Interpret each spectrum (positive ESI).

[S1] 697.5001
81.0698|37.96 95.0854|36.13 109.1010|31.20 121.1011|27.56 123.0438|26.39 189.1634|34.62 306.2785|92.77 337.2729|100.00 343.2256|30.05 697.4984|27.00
Fragments with one fitting formula: 123.0438 C7H7O2+, 109.1010 C8H13+, 95.0854 C7H11+, 81.0698 C6H9+. Tentative formulas, best first: C38H69N2O9+ 0.10. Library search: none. Elutes at 9.4 min.

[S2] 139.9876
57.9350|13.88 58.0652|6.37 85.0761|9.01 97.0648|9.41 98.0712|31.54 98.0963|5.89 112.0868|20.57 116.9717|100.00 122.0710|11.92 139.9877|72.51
No confident formula. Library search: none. Elutes at 9.4 min.

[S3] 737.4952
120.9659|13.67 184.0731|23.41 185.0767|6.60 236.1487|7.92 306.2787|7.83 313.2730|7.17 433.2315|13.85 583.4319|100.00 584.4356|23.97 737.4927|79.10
No confident formula. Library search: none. Elutes at 9.4 min.

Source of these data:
Source: Alternaria
Instrument: Q Exactive
Method: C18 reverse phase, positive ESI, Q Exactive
Material: fungal culture extract
Extract: ethyl acetate
Time: 3 weeks
Project: Chemical and Genetic Fungal Diversity
Accession: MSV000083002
